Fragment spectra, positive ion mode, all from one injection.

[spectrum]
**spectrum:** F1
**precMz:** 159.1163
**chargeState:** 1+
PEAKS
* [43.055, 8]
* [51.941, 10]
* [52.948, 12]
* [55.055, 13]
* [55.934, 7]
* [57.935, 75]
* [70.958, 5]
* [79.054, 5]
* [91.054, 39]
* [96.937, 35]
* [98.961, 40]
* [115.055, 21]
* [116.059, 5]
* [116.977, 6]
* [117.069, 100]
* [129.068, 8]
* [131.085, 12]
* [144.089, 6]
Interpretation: Ion formula probably C12H15+. The call may need more than this one scan.

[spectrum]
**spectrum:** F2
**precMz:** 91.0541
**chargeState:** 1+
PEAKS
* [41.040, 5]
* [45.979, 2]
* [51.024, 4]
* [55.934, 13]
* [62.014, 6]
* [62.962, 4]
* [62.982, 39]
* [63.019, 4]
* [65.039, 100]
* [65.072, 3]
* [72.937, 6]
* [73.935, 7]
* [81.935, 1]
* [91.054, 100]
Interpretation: Ion formula probably C7H7+. The call may need more than this one scan.

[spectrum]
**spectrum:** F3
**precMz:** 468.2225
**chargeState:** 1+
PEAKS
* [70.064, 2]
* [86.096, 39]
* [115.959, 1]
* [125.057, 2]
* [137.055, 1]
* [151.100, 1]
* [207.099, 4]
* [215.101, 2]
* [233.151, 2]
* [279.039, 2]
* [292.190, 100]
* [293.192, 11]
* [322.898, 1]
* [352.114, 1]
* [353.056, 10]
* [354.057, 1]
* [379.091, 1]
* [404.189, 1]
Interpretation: Losses from the precursor: C6H8O6 to 292.190. By mass alone: 86.096 C5H12N+. Commonly read as 86.096 (leucine or isoleucine immonium), though other structures fit. Formula: undetermined. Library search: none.

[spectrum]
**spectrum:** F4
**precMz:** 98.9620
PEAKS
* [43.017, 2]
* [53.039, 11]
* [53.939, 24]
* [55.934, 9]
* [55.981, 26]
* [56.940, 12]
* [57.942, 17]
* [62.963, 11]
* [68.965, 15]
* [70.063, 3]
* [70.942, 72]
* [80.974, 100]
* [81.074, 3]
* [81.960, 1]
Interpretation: Reads as inorganic or metal-containing ion. (p = 0.80).

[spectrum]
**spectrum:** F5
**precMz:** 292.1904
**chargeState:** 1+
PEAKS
* [86.096, 100] "C5H12N+"
* [107.085, 8] "C8H11+"
* [110.068, 5]
* [121.060, 10]
* [121.098, 10]
* [123.007, 11]
* [147.074, 5]
* [156.888, 5]
* [160.059, 9]
* [166.872, 4]
* [168.131, 14]
* [227.142, 5] "C16H19O+"
* [228.854, 4]
* [232.119, 5]
* [232.912, 6]
* [233.837, 6]
* [260.012, 6]
* [292.187, 23] "C17H26NO3+ precursor"
Interpretation: C17H26NO3+; most likely C17H25NO3 as [M+H]+. No structure assigned. (p = 0.71).

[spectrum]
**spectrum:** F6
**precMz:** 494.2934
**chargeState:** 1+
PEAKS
* [70.065, 3]
* [84.079, 2]
* [98.096, 2]
* [129.100, 2]
* [142.938, 2]
* [313.127, 2]
* [318.115, 4]
* [333.169, 2]
* [357.163, 2]
* [396.325, 25] "C27H42NO+"
* [414.218, 2]
* [414.335, 100] "C27H44NO2+"
* [415.337, 10]
* [423.100, 2]
* [427.699, 2]
* [458.171, 2]
* [476.177, 2]
* [494.291, 35] "C27H44NO5S+ precursor"
Interpretation: C27H44NO5S+; most likely C27H43NO5S as [M+H]+. No structure assigned. (p = 0.78).

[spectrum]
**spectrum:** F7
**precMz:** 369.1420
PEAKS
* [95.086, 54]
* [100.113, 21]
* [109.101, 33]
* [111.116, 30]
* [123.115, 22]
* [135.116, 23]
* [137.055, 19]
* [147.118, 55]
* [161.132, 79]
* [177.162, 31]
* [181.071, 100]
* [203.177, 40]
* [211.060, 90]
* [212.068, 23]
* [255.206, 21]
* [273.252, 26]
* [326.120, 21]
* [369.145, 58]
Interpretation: By mass alone: 161.132 C12H17+, 135.116 C10H15+, 111.116 C8H15+, 109.101 C8H13+. Formula: undetermined. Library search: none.

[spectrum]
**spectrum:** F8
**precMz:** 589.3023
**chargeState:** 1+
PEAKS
* [71.068, 4]
* [86.095, 2]
* [193.115, 3]
* [257.158, 4]
* [263.156, 2]
* [343.164, 54] "C19H23N2O4+"
* [343.249, 2]
* [343.720, 2]
* [344.169, 6]
* [348.056, 2]
* [371.147, 4]
* [460.525, 2]
* [464.218, 7] "C26H30N3O5+"
* [466.226, 5]
* [480.200, 4]
* [516.597, 3]
* [571.199, 3]
* [589.301, 100] "C33H41N4O6+ precursor"
Interpretation: C33H41N4O6+; most likely C33H40N4O6 as [M+H]+. No structure assigned. Likely class: Tetrapyrroles and derivatives. (p = 0.75).
Candidates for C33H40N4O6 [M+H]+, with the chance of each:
- C=CC1=C(C)C(CC2=NC(=Cc3[nH]c(CC4NC(=O)C(C)=C4CC)c(C)c3CCC(=O)O)C(CCC(=O)O)=C2C)NC1=O: 48%
- none of these: 52%

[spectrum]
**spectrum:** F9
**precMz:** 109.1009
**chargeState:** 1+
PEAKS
* [41.039, 100] "C3H5+"
* [43.055, 41]
* [46.987, 36]
* [53.039, 21] "C4H5+"
* [59.006, 15]
* [65.035, 18]
* [67.054, 99] "C5H7+"
* [69.070, 59] "C5H9+"
* [69.101, 4]
* [77.040, 9]
* [79.054, 24] "C6H7+"
* [80.049, 10]
* [81.072, 24]
* [81.095, 2]
* [92.049, 30]
* [94.040, 14]
* [105.068, 32]
* [109.101, 29] "C8H13+ precursor"
Interpretation: Ion formula probably C8H13+. The call may need more than this one scan. (p = 0.80).

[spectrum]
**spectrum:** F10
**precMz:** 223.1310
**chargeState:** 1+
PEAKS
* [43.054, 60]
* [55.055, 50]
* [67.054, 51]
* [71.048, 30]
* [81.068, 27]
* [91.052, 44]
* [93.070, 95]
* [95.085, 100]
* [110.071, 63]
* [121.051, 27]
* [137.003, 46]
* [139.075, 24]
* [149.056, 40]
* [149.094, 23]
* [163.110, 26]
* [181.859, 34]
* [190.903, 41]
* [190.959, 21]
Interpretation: Losses from the precursor: C2H4O2 to 163.110. By mass alone: 121.051 C5H5N4+, 95.085 C7H11+, 67.054 C5H7+, 43.054 C3H7+. Formula: undetermined. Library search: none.

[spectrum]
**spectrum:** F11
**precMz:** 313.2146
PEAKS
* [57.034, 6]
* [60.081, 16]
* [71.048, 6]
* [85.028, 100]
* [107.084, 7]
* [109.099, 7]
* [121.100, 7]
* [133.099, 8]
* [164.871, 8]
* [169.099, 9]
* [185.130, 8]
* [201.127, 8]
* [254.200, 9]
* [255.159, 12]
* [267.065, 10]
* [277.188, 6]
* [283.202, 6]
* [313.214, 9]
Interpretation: By mass alone: 85.028 C4H5O2+, 60.081 C3H10N+. Commonly read as 85.028 (the acylcarnitine marker), though other structures fit. Formula: undetermined. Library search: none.

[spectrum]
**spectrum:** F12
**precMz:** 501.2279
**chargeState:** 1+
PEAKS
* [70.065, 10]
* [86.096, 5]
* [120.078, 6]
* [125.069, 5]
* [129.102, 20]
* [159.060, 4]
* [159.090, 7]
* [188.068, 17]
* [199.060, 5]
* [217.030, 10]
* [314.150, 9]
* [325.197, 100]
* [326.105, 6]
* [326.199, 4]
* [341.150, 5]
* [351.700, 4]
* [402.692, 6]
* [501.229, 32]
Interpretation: Losses from the precursor: C6H8O6 to 325.197. By mass alone: 70.065 C4H8N+. Formula: undetermined. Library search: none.

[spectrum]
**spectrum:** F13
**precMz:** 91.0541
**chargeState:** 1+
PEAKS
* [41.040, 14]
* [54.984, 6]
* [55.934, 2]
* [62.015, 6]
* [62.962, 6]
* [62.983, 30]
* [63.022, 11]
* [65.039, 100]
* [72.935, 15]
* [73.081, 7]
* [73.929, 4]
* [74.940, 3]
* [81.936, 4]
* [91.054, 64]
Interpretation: The ion is C7H7+. May be an in-source fragment.

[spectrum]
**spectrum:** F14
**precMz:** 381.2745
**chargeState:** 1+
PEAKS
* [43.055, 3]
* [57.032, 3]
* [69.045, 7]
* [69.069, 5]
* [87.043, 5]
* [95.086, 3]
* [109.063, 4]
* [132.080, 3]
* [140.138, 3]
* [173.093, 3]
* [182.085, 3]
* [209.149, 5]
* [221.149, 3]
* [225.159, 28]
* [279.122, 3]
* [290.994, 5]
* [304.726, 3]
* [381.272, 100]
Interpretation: By mass alone: 132.080 C9H10N+, 69.045 C3H5N2+, 43.055 C3H7+. Ranked ion formulas (unconfirmed): C21H37N2O4+, score 0.18. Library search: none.

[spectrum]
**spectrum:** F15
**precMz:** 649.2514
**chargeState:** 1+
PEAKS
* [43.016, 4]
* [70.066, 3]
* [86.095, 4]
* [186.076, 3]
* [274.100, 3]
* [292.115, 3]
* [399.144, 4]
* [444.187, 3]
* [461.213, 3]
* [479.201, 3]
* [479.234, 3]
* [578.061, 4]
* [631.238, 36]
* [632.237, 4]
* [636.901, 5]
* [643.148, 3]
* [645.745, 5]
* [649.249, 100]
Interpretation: Ranked ion formulas (unconfirmed): C36H38N2NaO8+, score 0.16. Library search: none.

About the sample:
Species: Homo sapiens
Mass spectrometer: 6545 Q-TOF LC/MS
Title: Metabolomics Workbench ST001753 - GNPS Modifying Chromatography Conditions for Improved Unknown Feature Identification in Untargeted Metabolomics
